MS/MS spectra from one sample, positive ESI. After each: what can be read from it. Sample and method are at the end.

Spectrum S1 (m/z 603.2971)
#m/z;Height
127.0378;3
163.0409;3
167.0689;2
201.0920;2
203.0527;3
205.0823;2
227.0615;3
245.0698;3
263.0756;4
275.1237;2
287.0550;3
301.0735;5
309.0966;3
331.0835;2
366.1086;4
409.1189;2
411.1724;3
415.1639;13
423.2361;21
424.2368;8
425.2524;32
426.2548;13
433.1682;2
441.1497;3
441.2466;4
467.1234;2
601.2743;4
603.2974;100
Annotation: Neutral losses: C6H10O5 to 441.2466, C6H12O6 to 423.2361. No formula scored well. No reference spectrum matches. tR 3.6 min.

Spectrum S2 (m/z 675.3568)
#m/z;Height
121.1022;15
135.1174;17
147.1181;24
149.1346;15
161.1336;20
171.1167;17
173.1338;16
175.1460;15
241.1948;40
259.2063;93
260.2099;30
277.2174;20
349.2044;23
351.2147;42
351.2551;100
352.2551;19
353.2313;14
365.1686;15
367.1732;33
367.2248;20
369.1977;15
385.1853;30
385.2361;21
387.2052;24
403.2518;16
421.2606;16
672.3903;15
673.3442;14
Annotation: Low-mass fragments fit 173.1338 C13H17+, 161.1336 C12H17+, 147.1181 C11H15+, 135.1174 C10H15+, 121.1022 C9H13+. No formula scored well. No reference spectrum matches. tR 4.9 min.

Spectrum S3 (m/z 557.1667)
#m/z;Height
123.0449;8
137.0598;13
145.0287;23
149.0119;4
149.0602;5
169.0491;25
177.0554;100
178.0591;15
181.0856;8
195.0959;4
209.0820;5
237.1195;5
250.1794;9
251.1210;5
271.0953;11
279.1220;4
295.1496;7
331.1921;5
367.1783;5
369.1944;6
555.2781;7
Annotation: Likely formula C28H30O13 ([M+H-H2O]+, ion C28H29O12+). A better scan would help confirm this. (p = 0.72). tR 5.1 min.
Peak assignments: 123.0449 = C7H7O2+ | 137.0598 = C8H9O2+ | 145.0287 = C9H5O2+ | 149.0602 = C9H9O2+ | 177.0554 = C10H9O3+ | 209.0820 = C11H13O4+ | 295.1496 = C23H19+

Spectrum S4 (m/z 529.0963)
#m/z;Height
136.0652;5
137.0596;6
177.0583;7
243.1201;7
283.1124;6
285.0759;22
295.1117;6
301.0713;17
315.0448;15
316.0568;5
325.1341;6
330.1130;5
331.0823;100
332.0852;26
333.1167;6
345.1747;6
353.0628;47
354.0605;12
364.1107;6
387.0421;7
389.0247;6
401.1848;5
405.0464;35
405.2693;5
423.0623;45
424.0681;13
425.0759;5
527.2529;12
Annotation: Likely formula C23H22O13 ([M+Na]+, ion C23H22NaO13+). (p = 0.76). tR 3.8 min.
Peak assignments: 137.0596 = C8H9O2+ | 285.0759 = C14H14NaO5+ | 295.1117 = C20H16NaO+ | 354.0605 = C15H14O10+• | 425.0759 = C18H17O12+

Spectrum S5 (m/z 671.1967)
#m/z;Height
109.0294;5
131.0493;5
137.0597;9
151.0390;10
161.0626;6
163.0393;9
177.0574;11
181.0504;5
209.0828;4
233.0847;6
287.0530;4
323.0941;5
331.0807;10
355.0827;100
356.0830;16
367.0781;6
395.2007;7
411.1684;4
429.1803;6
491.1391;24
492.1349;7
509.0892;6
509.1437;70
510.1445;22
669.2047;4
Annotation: Tentative composition C31H36NaO15+. (p = 0.54). tR 3.6 min.
Peak assignments: 109.0294 = C6H5O2+ | 131.0493 = C9H7O+ | 137.0597 = C8H9O2+ | 151.0390 = C8H7O3+ | 163.0393 = C9H7O3+ | 181.0504 = C9H9O4+ | 209.0828 = C11H13O4+ | 287.0530 = C13H12NaO6+ | 323.0941 = C19H15O5+ | 331.0807 = C15H16NaO7+ | 411.1684 = C20H27O9+ | 429.1803 = C20H29O10+ | 491.1391 = C18H28NaO14+ | 509.1437 = C25H26NaO10+

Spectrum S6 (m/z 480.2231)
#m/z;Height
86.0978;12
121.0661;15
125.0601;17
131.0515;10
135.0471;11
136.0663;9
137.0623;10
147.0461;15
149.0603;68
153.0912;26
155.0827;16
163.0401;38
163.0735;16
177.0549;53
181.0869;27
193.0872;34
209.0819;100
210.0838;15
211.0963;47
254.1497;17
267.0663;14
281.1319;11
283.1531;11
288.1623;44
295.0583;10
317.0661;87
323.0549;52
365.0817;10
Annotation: Tentative composition C24H34NO9+. A better scan would help confirm this. (p = 0.89). tR 3.3 min.
Peak assignments: 121.0661 = C8H9O+ | 125.0601 = C7H9O2+ | 149.0603 = C9H9O2+ | 153.0912 = C9H13O2+ | 163.0401 = C9H7O3+ | 177.0549 = C10H9O3+ | 181.0869 = C10H13O3+ | 193.0872 = C11H13O3+ | 209.0819 = C11H13O4+ | 288.1623 = C17H22NO3+

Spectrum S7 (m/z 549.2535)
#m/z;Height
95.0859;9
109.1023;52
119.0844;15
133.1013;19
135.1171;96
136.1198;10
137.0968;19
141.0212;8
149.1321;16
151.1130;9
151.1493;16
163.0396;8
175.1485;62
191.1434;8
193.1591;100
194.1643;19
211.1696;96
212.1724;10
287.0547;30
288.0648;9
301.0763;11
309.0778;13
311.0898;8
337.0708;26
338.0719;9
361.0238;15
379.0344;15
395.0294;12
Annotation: Likely formula C25H40O13 ([M+H]+, ion C25H41O13+). Likely class: Fatty Acyls. (p = 0.80). tR 3.4 min.
Peak assignments: 95.0859 = C7H11+ | 109.1023 = C8H13+ | 133.1013 = C10H13+ | 135.1171 = C10H15+ | 137.0968 = C9H13O+ | 151.1130 = C10H15O+ | 151.1493 = C11H19+ | 163.0396 = C9H7O3+ | 175.1485 = C13H19+ | 191.1434 = C13H19O+ | 193.1591 = C13H21O+ | 211.1696 = C13H23O2+

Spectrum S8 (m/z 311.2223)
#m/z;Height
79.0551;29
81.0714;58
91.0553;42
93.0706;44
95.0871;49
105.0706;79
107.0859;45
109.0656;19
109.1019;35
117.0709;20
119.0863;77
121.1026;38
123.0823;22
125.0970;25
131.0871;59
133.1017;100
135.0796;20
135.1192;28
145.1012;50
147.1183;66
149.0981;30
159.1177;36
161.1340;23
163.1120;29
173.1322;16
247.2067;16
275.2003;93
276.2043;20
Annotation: Likely formula C18H30O4 ([M+H]+, ion C18H31O4+). (p = 0.73). tR 4.5 min.
Peak assignments: 79.0551 = C6H7+ | 91.0553 = C7H7+ | 93.0706 = C7H9+ | 95.0871 = C7H11+ | 105.0706 = C8H9+ | 107.0859 = C8H11+ | 109.0656 = C7H9O+ | 109.1019 = C8H13+ | 117.0709 = C9H9+ | 119.0863 = C9H11+ | 121.1026 = C9H13+ | 125.0970 = C8H13O+ | 131.0871 = C10H11+ | 133.1017 = C10H13+ | 145.1012 = C11H13+ | 147.1183 = C11H15+ | 159.1177 = C12H15+ | 161.1340 = C12H17+ | 163.1120 = C11H15O+ | 247.2067 = C17H27O+ (loss of CH2O2 + H2O)

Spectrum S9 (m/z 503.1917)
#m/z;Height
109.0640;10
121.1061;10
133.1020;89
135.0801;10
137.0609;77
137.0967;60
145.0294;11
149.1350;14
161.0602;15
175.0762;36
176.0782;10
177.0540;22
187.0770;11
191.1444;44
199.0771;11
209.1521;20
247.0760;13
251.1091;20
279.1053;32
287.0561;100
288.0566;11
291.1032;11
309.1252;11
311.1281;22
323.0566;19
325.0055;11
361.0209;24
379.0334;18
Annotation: Tentative composition C26H31O10+. (p = 0.76). tR 3.4 min.
Peak assignments: 133.1020 = C10H13+ | 137.0609 = C8H9O2+ | 137.0967 = C9H13O+ | 145.0294 = C9H5O2+ | 161.0602 = C10H9O2+ | 175.0762 = C11H11O2+ | 187.0770 = C12H11O2+ | 191.1444 = C13H19O+ | 199.0771 = C13H11O2+ | 247.0760 = C17H11O2+ | 251.1091 = C17H15O2+ | 287.0561 = C15H11O6+ | 291.1032 = C19H15O3+ | 311.1281 = C19H19O4+ | 361.0209 = C16H9O10+

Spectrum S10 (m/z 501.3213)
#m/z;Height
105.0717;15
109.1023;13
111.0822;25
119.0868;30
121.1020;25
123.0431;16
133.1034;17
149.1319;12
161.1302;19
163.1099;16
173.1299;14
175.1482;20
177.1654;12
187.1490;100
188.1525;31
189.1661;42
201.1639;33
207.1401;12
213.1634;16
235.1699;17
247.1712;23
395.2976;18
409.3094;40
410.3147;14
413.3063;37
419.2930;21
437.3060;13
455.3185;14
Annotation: Likely formula C30H44O6 ([M+H]+, ion C30H45O6+). Likely class: Prenol lipids. (p = 0.83). tR 6.4 min.
Peak assignments: 109.1023 = C8H13+ | 119.0868 = C9H11+ | 121.1020 = C9H13+ | 177.1654 = C13H21+ | 187.1490 = C14H19+ | 189.1661 = C14H21+ | 201.1639 = C15H21+ | 207.1401 = C13H19O2+ | 235.1699 = C15H23O2+ | 247.1712 = C16H23O2+ | 395.2976 = C27H39O2+ | 413.3063 = C27H41O3+ (loss of C3H4O3) | 437.3060 = C29H41O3+ (loss of CH2O2 + H2O) | 455.3185 = C29H43O4+ (loss of CH2O2)

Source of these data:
Organism or sample type: Ceratotherium simum simum
Mass spectrometer: maXis
Study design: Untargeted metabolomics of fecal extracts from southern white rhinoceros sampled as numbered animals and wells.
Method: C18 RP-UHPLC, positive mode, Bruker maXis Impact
Extract: methanol
Material: feces
Dataset: SD Zoo - TheWilds - Maxis
